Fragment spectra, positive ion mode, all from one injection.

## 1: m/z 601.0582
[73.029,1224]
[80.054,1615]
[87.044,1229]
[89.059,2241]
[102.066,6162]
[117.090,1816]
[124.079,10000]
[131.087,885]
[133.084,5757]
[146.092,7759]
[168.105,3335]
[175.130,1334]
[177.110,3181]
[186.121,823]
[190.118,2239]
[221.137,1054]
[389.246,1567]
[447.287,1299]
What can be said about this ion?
Small ions: 146.092 C5H12N3O2+, 89.059 C4H9O2+, 87.044 C4H7O2+, 73.029 C3H5O2+. Possible markers: 89.059 (polyethylene glycol unit). It comes off at 6.9 min.

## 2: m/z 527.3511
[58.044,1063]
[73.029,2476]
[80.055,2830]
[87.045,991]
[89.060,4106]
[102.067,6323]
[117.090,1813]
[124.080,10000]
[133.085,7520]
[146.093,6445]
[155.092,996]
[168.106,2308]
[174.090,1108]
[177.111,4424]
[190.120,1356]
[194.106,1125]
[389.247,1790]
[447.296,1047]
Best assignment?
Small ions: 155.092 C6H11N4O+, 89.060 C4H9O2+, 87.045 C4H7O2+, 73.029 C3H5O2+. Possible markers: 89.060 (polyethylene glycol unit). It comes off at 6.9 min.

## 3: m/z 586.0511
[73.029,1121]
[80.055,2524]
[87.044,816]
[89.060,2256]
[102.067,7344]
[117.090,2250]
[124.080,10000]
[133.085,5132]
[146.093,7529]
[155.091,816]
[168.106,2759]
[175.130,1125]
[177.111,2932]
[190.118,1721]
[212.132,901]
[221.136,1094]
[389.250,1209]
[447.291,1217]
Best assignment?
Small ions: 89.060 C4H9O2+, 87.044 C4H7O2+, 73.029 C3H5O2+. Possible markers: 89.060 (polyethylene glycol unit). It comes off at 6.9 min.

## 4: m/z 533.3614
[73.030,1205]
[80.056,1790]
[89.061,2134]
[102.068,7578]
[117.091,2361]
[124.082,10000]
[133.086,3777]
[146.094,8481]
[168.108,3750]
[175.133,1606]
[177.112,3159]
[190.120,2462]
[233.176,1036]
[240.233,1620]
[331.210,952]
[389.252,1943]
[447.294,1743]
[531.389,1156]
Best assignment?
Small ions: 89.061 C4H9O2+. Possible markers: 89.061 (polyethylene glycol unit). It comes off at 7.0 min.

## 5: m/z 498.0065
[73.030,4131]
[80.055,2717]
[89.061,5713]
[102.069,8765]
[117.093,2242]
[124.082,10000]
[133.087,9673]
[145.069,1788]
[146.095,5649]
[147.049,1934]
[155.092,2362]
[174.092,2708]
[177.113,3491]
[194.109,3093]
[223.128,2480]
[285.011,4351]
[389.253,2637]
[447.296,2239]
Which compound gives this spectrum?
Small ions: 155.092 C6H11N4O+. It comes off at 7.0 min.

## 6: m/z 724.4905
[80.056,2074]
[89.061,1762]
[102.069,6300]
[117.092,5700] C6H13O2+
[124.081,10000]
[133.087,5272]
[146.094,8616]
[157.104,3988]
[168.107,3480]
[175.134,4000] C9H19O3+
[177.113,3920]
[186.125,2474]
[190.121,1695]
[233.176,2550] C12H25O4+
[313.201,1713] C17H29O5+
[389.254,1790]
[721.470,4136]
[722.476,1533]
What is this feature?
Tentative composition C40H71NO8P+. This spectrum alone may not be enough to confirm it. It comes off at 7.0 min.
Structure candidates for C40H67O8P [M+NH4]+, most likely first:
  CCC=CCC=CCC=CCCCCCCCC(=O)OCC(COP(=O)(O)OC)OC(=O)CCCCCCCC=CCC=CCC=CCC: 30%
  not listed: 70%

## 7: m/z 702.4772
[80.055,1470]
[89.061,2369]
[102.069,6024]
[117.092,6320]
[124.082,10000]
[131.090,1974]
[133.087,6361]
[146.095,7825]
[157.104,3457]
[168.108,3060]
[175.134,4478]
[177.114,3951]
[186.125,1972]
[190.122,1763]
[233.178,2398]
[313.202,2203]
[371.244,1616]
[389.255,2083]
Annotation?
Not annotated. It comes off at 7.0 min.

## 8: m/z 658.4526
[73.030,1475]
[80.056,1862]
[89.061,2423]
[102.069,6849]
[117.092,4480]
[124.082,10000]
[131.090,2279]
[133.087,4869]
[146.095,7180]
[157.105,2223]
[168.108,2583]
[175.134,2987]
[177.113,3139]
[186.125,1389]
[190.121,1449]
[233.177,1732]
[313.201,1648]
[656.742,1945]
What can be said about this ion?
No confident match or formula. It comes off at 7.0 min.

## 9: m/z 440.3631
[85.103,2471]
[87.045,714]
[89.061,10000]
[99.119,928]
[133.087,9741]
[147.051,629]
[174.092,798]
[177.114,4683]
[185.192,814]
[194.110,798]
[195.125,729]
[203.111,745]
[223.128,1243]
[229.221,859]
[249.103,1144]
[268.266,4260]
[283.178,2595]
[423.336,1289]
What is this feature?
Neutral losses: NH3 to 423.336. It comes off at 7.1 min.

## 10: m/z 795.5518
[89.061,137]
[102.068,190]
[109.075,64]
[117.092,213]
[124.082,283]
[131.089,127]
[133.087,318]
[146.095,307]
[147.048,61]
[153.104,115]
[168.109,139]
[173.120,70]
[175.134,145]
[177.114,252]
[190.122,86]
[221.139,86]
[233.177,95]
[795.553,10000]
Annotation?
Small ions: 117.092 C6H13O2+, 109.075 C6H9N2+. It comes off at 7.1 min.

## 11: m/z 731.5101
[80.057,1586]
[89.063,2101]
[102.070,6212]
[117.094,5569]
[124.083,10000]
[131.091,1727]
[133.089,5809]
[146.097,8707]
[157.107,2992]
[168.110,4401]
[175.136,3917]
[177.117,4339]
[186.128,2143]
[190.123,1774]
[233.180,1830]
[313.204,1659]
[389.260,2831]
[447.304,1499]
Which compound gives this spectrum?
Small ions: 146.097 C10H12N+. It comes off at 7.2 min.

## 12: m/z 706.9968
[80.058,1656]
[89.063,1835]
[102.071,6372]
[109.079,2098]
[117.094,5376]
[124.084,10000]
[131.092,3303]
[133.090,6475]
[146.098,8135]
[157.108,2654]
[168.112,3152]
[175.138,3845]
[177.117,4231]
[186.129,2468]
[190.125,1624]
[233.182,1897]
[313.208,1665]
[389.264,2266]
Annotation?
Small ions: 157.108 C6H13N4O+. It comes off at 7.2 min.

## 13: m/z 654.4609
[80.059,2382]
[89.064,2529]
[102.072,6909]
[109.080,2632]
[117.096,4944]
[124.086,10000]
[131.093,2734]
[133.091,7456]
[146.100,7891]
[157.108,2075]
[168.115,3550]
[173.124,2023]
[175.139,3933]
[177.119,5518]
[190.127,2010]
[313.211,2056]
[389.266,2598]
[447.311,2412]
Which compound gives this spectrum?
Small ions: 157.108 C6H13N4O+. It comes off at 7.3 min.

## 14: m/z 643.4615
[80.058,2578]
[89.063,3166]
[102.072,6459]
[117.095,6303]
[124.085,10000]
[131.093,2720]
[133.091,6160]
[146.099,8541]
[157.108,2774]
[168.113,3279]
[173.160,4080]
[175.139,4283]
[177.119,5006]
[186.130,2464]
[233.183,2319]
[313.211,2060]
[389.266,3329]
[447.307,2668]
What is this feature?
Small ions: 168.113 C8H14N3O+, 157.108 C6H13N4O+. It comes off at 7.3 min.

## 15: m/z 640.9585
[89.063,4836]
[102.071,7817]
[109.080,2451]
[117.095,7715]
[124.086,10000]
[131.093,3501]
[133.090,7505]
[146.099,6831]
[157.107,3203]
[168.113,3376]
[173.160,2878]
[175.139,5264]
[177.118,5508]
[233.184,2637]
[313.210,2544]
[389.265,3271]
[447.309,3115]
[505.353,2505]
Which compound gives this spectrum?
Small ions: 168.113 C8H14N3O+. It comes off at 7.3 min.

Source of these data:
Source given for the study: food metagenome
MS platform: maXis
This injection: extract: ethanol; method: C18 RP-UHPLC, positive mode, maXis Impact
Dataset: GFOP - Food - Plate8 normalLQ
Tags: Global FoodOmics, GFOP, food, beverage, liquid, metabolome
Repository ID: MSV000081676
